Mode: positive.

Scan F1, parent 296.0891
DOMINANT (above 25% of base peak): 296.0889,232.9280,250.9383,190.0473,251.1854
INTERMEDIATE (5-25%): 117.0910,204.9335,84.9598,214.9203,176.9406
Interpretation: Likely inorganic or metal-containing ion. (p = 0.80). tR 144 s.

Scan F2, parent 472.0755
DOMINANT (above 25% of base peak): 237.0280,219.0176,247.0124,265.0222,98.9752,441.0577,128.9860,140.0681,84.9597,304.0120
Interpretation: Likely metal adduct ion. (p = 0.78). tR 143 s.

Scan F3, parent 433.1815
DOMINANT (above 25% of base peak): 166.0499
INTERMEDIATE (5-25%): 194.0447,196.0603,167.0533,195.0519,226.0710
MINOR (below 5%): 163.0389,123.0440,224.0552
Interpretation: Main product ions: 226.0710 C10H12NO5+, 196.0603 C9H10NO4+, 194.0447 C9H8NO4+, 166.0499 C8H8NO3+. Ion C18H29N2O10+, likely [M+NH4]+ of C18H25NO10; structure open. (p = 0.80). tR 143 s.

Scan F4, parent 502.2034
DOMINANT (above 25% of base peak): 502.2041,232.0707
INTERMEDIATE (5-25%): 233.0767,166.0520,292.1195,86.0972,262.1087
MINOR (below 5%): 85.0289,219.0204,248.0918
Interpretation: Ion C24H33NNaO9+, likely [M+Na]+ of C24H33NO9; structure open. A better scan would help confirm this. (p = 0.71). tR 142 s.
Candidates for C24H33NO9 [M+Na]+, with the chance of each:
  COc1cc(C(NCCO)C(CO)Oc2c(OC)cc(C=CCO)cc2OC)cc(OC)c1O (in silico), p=0.12
  something else, p=0.88

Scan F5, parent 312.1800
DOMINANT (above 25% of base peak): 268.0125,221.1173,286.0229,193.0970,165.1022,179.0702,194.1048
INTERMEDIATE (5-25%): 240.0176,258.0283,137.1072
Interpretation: Neutral losses: C3H9NO2 to 221.1173. Low-mass fragments fit 165.1022 C9H13N2O+, 137.1072 C8H13N2+. tR 141 s.

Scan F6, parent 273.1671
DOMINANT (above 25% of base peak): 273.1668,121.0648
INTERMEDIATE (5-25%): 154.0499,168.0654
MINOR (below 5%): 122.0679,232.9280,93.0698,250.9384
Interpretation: Ion C12H26NaO5+, likely [M+Na]+ of C12H26O5; structure open. Class: Organooxygen compounds. Another ion of the same compound would help confirm this. (p = 0.86). tR 143 s.

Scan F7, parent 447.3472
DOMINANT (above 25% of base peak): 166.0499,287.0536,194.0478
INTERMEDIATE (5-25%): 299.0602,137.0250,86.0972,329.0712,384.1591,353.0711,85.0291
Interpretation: Low-mass fragments fit 86.0972 C5H12N+, 85.0291 C4H5O2+. Commonly read as 86.0972 (leucine or isoleucine immonium), though other structures fit. tR 141 s.

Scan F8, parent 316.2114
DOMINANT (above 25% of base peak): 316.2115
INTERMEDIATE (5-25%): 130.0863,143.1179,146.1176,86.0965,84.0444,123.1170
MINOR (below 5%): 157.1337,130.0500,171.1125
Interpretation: Assigned ions: 146.1176 C7H16NO2+, 130.0863 C6H12NO2+. Ion C16H30NO5+, likely [M+H]+ of C16H29NO5; structure open. (p = 0.75). tR 144 s.

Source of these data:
Source: Zea mays with Bacillus subtilis
Mass spectrometer: Q-Exactive
Preparation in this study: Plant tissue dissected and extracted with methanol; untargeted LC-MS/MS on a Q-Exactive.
Treatment: Bacillus subtilis inoculation
Extract: methanol
Material: corn plant tissue
Dataset: Corn-Bacillus Interaction V
MassIVE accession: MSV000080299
